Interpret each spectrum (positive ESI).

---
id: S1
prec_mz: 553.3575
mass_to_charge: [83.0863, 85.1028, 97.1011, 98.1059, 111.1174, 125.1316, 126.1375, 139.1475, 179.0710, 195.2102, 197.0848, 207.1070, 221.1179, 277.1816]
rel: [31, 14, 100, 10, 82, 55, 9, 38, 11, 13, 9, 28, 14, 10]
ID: By mass alone: 139.1475 C10H19+, 125.1316 C9H17+, 111.1174 C8H15+, 97.1011 C7H13+, 83.0863 C6H11+. No confident formula. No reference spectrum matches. It comes off at 5.1 min.

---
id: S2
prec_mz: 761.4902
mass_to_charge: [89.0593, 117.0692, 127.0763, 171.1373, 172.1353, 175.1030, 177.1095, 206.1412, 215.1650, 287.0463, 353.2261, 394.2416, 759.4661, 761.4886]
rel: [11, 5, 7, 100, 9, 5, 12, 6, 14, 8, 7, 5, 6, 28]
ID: Ion formula probably C36H73O16+. Confidence 0.68. It comes off at 5.1 min.
Structure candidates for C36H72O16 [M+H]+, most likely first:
  CCCCC(CC)C(=O)OCCOCCOCCOCCOCCOCCOCCOCCOCCOCCOCCOCCOCCOCCO 0.14
  CCCCCCCC(=O)OCCOCCOCCOCCOCCOCCOCCOCCOCCOCCOCCOCCOCCOCCO 0.09
  something else 0.77
Peak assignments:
  761.4886 precursor
  353.2261 C27H29+
  215.1650 C12H23O3+
  171.1373 C10H19O2+
  127.0763 C7H11O2+
  117.0692 C9H9+
  89.0593 C4H9O2+

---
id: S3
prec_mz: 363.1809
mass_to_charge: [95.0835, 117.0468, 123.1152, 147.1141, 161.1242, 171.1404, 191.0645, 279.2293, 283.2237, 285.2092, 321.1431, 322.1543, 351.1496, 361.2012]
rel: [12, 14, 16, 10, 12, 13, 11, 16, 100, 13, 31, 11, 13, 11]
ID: Ion formula probably C15H32NaO6S+. This scan alone may not settle the call. It comes off at 5.1 min.

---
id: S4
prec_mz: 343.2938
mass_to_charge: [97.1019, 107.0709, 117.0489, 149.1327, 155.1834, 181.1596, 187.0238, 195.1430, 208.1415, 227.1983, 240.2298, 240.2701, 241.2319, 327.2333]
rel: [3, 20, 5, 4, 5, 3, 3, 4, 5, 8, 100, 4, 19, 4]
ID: Ion formula probably C19H39N2O3+. Class: Carboxylic acids and derivatives. Confidence 0.90. It comes off at 5.2 min.
Peak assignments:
  240.2298 C15H30NO+
  227.1983 C14H27O2+
  107.0709 C4H11O3+

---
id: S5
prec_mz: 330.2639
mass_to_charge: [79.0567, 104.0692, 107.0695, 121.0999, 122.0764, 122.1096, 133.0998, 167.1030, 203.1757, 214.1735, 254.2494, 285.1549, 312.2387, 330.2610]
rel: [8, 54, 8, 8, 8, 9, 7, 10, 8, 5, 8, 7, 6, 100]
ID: Likely formula C18H35NO4 ([M+H]+, ion C18H36NO4+). Confidence 0.72. It comes off at 5.2 min.
Peak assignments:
  330.2610 precursor
  254.2494 C16H32NO+
  133.0998 C10H13+
  121.0999 C9H13+
  107.0695 C4H11O3+
  104.0692 C4H10NO2+

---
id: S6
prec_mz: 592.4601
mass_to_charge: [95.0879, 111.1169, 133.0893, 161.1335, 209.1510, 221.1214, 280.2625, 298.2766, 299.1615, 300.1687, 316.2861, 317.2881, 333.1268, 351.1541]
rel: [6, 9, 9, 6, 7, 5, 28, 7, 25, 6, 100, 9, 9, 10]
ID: By mass alone: 161.1335 C12H17+, 111.1169 C8H15+. No confident formula. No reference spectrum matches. It comes off at 5.1 min.

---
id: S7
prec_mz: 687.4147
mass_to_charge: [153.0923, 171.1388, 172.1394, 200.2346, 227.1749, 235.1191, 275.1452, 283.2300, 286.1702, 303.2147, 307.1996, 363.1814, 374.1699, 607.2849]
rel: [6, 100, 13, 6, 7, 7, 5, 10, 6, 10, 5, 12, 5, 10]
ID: Ion formula probably C32H63O15+. Confidence 0.58. It comes off at 5.1 min.
Peak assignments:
  363.1814 C20H27O6+
  303.2147 C16H31O5+
  235.1191 C10H19O6+
  171.1388 C10H19O2+

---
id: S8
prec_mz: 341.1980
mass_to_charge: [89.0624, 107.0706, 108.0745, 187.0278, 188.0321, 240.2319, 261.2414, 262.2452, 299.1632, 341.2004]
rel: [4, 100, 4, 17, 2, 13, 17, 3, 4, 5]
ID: Tentatively 2-(2-undecoxyethoxy)ethyl hydrogen sulfate, CCCCCCCCCCCOCCOCCOS(=O)(=O)O or a related isomer (C15H32O6S, [M+H]+). Class: Organic sulfuric acids and derivatives. Confidence 0.59. It comes off at 5.2 min.
Structure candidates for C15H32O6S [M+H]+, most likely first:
  2-(2-undecoxyethoxy)ethyl hydrogen sulfate, CCCCCCCCCCCOCCOCCOS(=O)(=O)O 0.59
  something else 0.41
Peak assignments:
  341.2004 precursor
  261.2414 C15H33O3+
  187.0278 C4H11O6S+
  107.0706 C4H11O3+

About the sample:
Sample origin: Homo sapiens
Mass spectrometer: maXis
Preparation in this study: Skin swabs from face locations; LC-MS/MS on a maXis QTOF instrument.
Time: day 14, 4 hours after use
Material: facial skin swab
Treatment: Colgate facial cleanser
Title: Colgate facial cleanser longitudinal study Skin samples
